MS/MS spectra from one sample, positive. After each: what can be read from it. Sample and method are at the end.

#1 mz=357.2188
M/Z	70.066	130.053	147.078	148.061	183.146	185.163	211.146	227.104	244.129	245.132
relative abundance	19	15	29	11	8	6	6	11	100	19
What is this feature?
[M+H]+ of C16H28N4O5; a weak lead is Ile-Pro-Gln, CCC(C)C(N)C(=O)N1CCCC1C(=O)NC(CCC(N)=O)C(=O)O or something close to it. Eluted at 1.7 min.
Chance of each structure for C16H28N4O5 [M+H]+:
- Ile-Pro-Gln, CCC(C)C(N)C(=O)N1CCCC1C(=O)NC(CCC(N)=O)C(=O)O 0.38
- Leu-Pro-Gln, CC(C)CC(N)C(=O)N1CCCC1C(=O)NC(CCC(N)=O)C(=O)O 0.20
- none of these 0.42

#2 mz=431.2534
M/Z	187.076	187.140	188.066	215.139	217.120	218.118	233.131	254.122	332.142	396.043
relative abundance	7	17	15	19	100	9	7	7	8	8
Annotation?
Best ion formula, uncertain: C24H35N2O5+. A better scan would help confirm this. Eluted at 1.7 min.

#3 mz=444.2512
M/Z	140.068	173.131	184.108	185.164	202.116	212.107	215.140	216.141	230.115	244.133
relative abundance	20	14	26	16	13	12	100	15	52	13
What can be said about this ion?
Likely formula C19H33N5O7 ([M+H]+, ion C19H34N5O7+). Eluted at 1.7 min.
Chance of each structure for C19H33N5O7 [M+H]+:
- CC(C)C(NC(=O)C1CCCN1C(=O)C(NC(=O)C(N)CCC(N)=O)C(C)O)C(=O)O (in silico) 0.14
- CC(C)C(NC(=O)C1CCCN1C(=O)C(CCC(N)=O)NC(=O)C(N)C(C)O)C(=O)O (in silico) 0.03
- none of these 0.83

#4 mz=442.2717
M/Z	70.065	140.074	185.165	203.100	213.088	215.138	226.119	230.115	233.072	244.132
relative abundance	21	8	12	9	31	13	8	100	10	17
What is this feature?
Likely formula C20H35N5O6 ([M+H]+, ion C20H36N5O6+). Eluted at 1.8 min.

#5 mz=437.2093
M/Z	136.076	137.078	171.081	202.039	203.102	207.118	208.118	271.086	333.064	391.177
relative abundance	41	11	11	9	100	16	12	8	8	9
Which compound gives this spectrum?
Likely formula C20H28N4O7 ([M+H]+, ion C20H29N4O7+). A better scan would help confirm this. Eluted at 1.8 min.
Chance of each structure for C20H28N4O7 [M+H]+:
- CC(NC(=O)C(N)Cc1ccc(O)cc1)C(=O)N1CCCC1C(=O)NC(CO)C(=O)O (in silico) 0.07
- CC(N)C(=O)NC(Cc1ccc(O)cc1)C(=O)N1CCCC1C(=O)NC(CO)C(=O)O (in silico) 0.05
- none of these 0.88

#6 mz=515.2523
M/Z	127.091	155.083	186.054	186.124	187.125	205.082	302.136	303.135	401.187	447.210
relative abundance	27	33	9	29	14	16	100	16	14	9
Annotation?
Best ion formula, uncertain: C21H35N6O9+. A better scan would help confirm this. Eluted at 1.8 min.
Chance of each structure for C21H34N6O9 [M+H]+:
- CC(C)C(NC(=O)C(N)CC(N)=O)C(=O)N1CCCC1C(=O)NCC(=O)NC(CCC(=O)O)C(=O)O (in silico) 0.13
- none of these 0.87

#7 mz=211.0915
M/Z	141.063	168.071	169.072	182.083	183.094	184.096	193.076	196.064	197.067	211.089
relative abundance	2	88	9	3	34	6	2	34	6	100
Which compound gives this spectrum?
Losses from the precursor: CO to 183.094. Best ion formula, uncertain: C10H15N2OS+. This ion alone may not settle the call. Eluted at 1.9 min.

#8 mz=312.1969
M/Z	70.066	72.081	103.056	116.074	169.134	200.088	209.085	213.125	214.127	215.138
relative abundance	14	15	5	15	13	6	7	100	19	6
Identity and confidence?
Best ion formula, uncertain: C20H26NO2+. A better scan would help confirm this. Eluted at 1.9 min.

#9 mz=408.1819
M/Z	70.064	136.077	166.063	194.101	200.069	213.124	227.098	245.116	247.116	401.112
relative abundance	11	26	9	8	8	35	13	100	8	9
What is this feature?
[M+H]+ of C19H25N3O7; a weak lead is Tyr-Pro-Glu, NC(Cc1ccc(O)cc1)C(=O)N1CCCC1C(=O)NC(CCC(=O)O)C(=O)O or something close to it. A better scan would help confirm this. Eluted at 1.9 min.
Chance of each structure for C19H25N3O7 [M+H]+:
- Tyr-Pro-Glu, NC(Cc1ccc(O)cc1)C(=O)N1CCCC1C(=O)NC(CCC(=O)O)C(=O)O 0.55
- none of these 0.45

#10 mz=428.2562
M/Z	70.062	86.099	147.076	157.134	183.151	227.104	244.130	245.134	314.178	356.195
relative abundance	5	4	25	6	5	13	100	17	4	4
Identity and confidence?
Best ion formula, uncertain: C19H34N5O6+. Eluted at 1.9 min.
Chance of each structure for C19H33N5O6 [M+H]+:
- CCC(C)C(NC(=O)C(C)N)C(=O)N1CCCC1C(=O)NC(CCC(N)=O)C(=O)O (in silico) 0.09
- CC(C)CC(NC(=O)C(C)N)C(=O)N1CCCC1C(=O)NC(CCC(N)=O)C(=O)O (in silico) 0.04
- none of these 0.87

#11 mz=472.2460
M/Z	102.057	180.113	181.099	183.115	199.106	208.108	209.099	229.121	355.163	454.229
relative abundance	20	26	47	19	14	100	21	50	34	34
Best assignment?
Best ion formula, uncertain: C20H34N5O8+. A better scan would help confirm this. Eluted at 1.9 min.

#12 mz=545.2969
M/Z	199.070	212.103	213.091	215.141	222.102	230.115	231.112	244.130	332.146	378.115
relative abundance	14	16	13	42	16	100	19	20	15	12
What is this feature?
Likely formula C23H40N6O9 ([M+H]+, ion C23H41N6O9+). A better scan would help confirm this. Eluted at 1.9 min.
Chance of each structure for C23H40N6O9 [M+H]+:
- CC(C)C(NC(=O)C1CCCN1C(=O)C(NC(=O)C(CCC(N)=O)NC(=O)C(N)C(C)O)C(C)O)C(=O)O (in silico) 0.11
- none of these 0.89

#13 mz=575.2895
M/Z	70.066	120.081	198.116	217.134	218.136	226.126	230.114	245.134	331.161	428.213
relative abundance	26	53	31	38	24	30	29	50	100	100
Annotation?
[M+H]+ of C27H38N6O8; a weak lead is NC(=O)CCC(NC(=O)C1CCCN1C(=O)C1CCCN1C(=O)C(N)Cc1ccccc1)C(=O)NC(CO)C(=O)O or something close to it. A better scan would help confirm this. Eluted at 1.9 min.
Chance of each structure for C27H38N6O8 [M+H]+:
- NC(=O)CCC(NC(=O)C1CCCN1C(=O)C1CCCN1C(=O)C(N)Cc1ccccc1)C(=O)NC(CO)C(=O)O 0.65
- none of these 0.35

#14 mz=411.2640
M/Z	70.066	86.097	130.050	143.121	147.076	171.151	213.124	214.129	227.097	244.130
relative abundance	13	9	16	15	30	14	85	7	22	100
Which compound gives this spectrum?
[M+H]+ of C20H34N4O5; a weak lead is CC(C)C(N)C(=O)NC(C(=O)N1CCCC1C(=O)N1CCCC1C(=O)O)C(C)C or something close to it. A better scan would help confirm this. Eluted at 1.9 min.
Chance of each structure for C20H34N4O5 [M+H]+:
- CC(C)C(N)C(=O)NC(C(=O)N1CCCC1C(=O)N1CCCC1C(=O)O)C(C)C 0.54
- none of these 0.46

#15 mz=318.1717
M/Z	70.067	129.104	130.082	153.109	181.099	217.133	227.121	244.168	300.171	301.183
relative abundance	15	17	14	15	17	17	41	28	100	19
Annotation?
Losses from the precursor: C2H2O3 to 244.168. Best ion formula, uncertain: C18H24NO4+. A better scan would help confirm this. Some main peaks are unassigned, so the spectrum may be mixed. Eluted at 2.0 min.

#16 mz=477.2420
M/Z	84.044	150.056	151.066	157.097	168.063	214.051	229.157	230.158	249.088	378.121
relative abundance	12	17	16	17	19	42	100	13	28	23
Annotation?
Likely formula C20H36N4O7S ([M+H]+, ion C20H37N4O7S+). A better scan would help confirm this. Eluted at 2.0 min.
Chance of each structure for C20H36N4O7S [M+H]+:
- CCC(C)C(NC(=O)C1CCCN1C(=O)C(CCS(C)=O)NC(=O)C(N)C(C)O)C(=O)O (in silico) 0.07
- CC(C)CC(NC(=O)C1CCCN1C(=O)C(CCS(C)=O)NC(=O)C(N)C(C)O)C(=O)O (in silico) 0.03
- none of these 0.90

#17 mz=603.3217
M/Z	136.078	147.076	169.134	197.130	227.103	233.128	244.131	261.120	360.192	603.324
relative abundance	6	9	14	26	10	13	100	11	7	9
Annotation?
[M+H]+ of C29H42N6O8; probably CC(C)C(N)C(=O)N1CCCC1C(=O)NC(Cc1ccc(O)cc1)C(=O)N1CCCC1C(=O)NC(CCC(N)=O)C(=O)O or a near isomer. A better scan would help confirm this. Eluted at 2.2 min.
Chance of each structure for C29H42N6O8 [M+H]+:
- CC(C)C(N)C(=O)N1CCCC1C(=O)NC(Cc1ccc(O)cc1)C(=O)N1CCCC1C(=O)NC(CCC(N)=O)C(=O)O 0.72
- none of these 0.28

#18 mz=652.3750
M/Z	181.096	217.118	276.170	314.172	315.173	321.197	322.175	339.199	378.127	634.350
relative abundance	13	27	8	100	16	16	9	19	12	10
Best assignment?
Fragment formulas: 634.350 C30H48N7O8+, 321.197 C21H25N2O+, 276.170 C15H22N3O2+, 181.096 C9H13N2O2+. Likely formula C30H49N7O9 ([M+H]+, ion C30H50N7O9+). Eluted at 2.2 min.
Chance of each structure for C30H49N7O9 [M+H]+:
- CC(C)CC(NC(=O)C1CCCN1C(=O)C(N)CCC(N)=O)C(=O)N1CCCC1C(=O)N1CCCC1C(=O)NC(C(=O)O)C(C)O (in silico) 0.13
- none of these 0.87

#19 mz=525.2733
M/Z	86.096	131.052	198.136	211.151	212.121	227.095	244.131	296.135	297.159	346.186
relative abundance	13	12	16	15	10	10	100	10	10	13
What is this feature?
Best ion formula, uncertain: C23H37N6O8+. A better scan would help confirm this. Eluted at 2.3 min.

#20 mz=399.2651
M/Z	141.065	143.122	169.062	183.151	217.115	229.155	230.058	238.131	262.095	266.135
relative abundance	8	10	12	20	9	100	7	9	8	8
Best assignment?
Likely formula C19H34N4O5 ([M+H]+, ion C19H35N4O5+). A better scan would help confirm this. Eluted at 2.3 min.
Chance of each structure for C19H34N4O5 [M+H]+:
- CCC(C)C(NC(=O)C1CCCN1C(=O)C(NC(=O)C(C)N)C(C)C)C(=O)O 0.18
- none of these 0.82

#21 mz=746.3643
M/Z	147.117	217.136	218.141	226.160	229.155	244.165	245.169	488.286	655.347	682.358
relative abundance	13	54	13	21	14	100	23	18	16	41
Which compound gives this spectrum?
Likely formula C35H51N7O9S ([M+H]+, ion C35H52N7O9S+). A better scan would help confirm this. Eluted at 2.3 min.
Chance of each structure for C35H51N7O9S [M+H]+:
- CS(=O)CCC(NC(=O)C1CCC(=O)N1)C(=O)N1CCCC1C(=O)NC(Cc1ccccc1)C(=O)N1CCCC1C(=O)NC(CCCCN)C(=O)O (in silico) 0.14
- none of these 0.86

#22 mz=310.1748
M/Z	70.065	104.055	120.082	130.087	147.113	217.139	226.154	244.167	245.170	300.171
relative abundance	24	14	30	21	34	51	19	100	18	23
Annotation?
Best ion formula, uncertain: C19H21FN3+. A better scan would help confirm this. Some main peaks are unassigned, so the spectrum may be mixed. Eluted at 2.4 min.

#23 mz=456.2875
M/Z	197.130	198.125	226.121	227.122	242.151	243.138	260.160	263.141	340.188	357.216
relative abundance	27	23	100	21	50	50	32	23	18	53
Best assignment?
Likely formula C21H37N5O6 ([M+H]+, ion C21H38N5O6+). A better scan would help confirm this. Eluted at 2.4 min.
Chance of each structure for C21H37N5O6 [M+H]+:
- CC(C)CC(NC(=O)C(CCC(N)=O)NC(=O)C1CCCN1C(=O)C(N)C(C)C)C(=O)O (in silico) 0.11
- CCC(C)C(NC(=O)C(CCC(N)=O)NC(=O)C1CCCN1C(=O)C(N)C(C)C)C(=O)O (in silico) 0.04
- none of these 0.85

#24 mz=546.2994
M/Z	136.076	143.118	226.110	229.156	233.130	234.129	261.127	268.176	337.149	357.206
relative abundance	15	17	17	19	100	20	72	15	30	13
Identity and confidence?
Best ion formula, uncertain: C27H40N5O7+. A better scan would help confirm this. Eluted at 2.4 min.
Chance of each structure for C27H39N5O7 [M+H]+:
- CC(N)C(=O)NC(C(=O)N1CCCC1C(=O)NC(Cc1ccc(O)cc1)C(=O)N1CCCC1C(=O)O)C(C)C 0.33
- none of these 0.67

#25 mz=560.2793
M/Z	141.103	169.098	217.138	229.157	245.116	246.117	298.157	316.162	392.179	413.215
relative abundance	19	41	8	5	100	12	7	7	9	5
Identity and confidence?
Assigned ions: 169.098 C8H13N2O2+, 141.103 C7H13N2O+. [M+H]+ of C27H37N5O8; probably CC(N)C(=O)N1CCCC1C(=O)NC(Cc1ccccc1)C(=O)N1CCCC1C(=O)NC(CCC(=O)O)C(=O)O or a near isomer. Eluted at 2.4 min.
Chance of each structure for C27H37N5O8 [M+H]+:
- CC(N)C(=O)N1CCCC1C(=O)NC(Cc1ccccc1)C(=O)N1CCCC1C(=O)NC(CCC(=O)O)C(=O)O 0.75
- none of these 0.25

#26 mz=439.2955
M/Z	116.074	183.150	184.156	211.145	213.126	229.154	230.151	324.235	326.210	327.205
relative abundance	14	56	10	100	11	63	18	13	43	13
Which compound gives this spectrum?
Likely formula C22H38N4O5 ([M+H]+, ion C22H39N4O5+). A better scan would help confirm this. Eluted at 2.4 min.
Chance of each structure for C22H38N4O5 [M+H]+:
- CCC(C)C(N)C(=O)N1CCCC1C(=O)NC(CC(C)C)C(=O)N1CCCC1C(=O)O (in silico) 0.06
- CC(C)CC(N)C(=O)N1CCCC1C(=O)NC(CC(C)C)C(=O)N1CCCC1C(=O)O (in silico) 0.05
- CCC(C)C(NC(=O)C1CCCN1C(=O)C(N)CC(C)C)C(=O)N1CCCC1C(=O)O (in silico) 0.03
- none of these 0.86

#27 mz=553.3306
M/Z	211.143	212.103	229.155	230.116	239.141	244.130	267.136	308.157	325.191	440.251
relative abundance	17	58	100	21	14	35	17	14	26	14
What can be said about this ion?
Best ion formula, uncertain: C26H45N6O7+. A better scan would help confirm this. Eluted at 2.4 min.
Chance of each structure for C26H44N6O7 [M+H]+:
- CC(C)CC(N)C(=O)N1CCCC1C(=O)NC(C(=O)N1CCCC1C(=O)NC(CCC(N)=O)C(=O)O)C(C)C 0.26
- CCC(C)C(N)C(=O)N1CCCC1C(=O)NC(C(=O)N1CCCC1C(=O)NC(CCC(N)=O)C(=O)O)C(C)C (in silico) 0.03
- none of these 0.71

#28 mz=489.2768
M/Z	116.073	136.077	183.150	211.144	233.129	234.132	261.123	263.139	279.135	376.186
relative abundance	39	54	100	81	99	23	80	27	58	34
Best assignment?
[M+H]+ of C25H36N4O6; a weak lead is CC(C)CC(N)C(=O)N1CCCC1C(=O)NC(Cc1ccc(O)cc1)C(=O)N1CCCC1C(=O)O or something close to it. Likely class: Polypeptides. A better scan would help confirm this. Eluted at 2.5 min.
Chance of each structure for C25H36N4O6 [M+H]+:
- CC(C)CC(N)C(=O)N1CCCC1C(=O)NC(Cc1ccc(O)cc1)C(=O)N1CCCC1C(=O)O 0.30
- CCC(C)C(N)C(=O)N1CCCC1C(=O)NC(Cc1ccc(O)cc1)C(=O)N1CCCC1C(=O)O (in silico) 0.05
- none of these 0.65

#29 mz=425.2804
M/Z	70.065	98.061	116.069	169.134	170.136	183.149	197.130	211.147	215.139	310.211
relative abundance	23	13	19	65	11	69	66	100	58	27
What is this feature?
Likely formula C21H36N4O5 ([M+H]+, ion C21H37N4O5+). A better scan would help confirm this. Eluted at 2.5 min.
Chance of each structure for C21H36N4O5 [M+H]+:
- CC(C)CC(N)C(=O)N1CCCC1C(=O)NC(C(=O)N1CCCC1C(=O)O)C(C)C (in silico) 0.12
- CCC(C)C(N)C(=O)N1CCCC1C(=O)NC(C(=O)N1CCCC1C(=O)O)C(C)C (in silico) 0.04
- none of these 0.84

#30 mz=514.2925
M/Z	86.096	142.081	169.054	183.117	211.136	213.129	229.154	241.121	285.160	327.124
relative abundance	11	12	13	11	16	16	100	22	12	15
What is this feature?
Likely formula C23H39N5O8 ([M+H]+, ion C23H40N5O8+). A better scan would help confirm this. Eluted at 2.5 min.

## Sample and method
Organism: Pseudomonas aeruginosa
Mass spectrometer: microTOF LC
Preparation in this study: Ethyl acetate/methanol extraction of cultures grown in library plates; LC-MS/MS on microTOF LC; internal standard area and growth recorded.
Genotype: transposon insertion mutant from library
Strain: PA14
Extract: ethyl acetate/methanol
Study: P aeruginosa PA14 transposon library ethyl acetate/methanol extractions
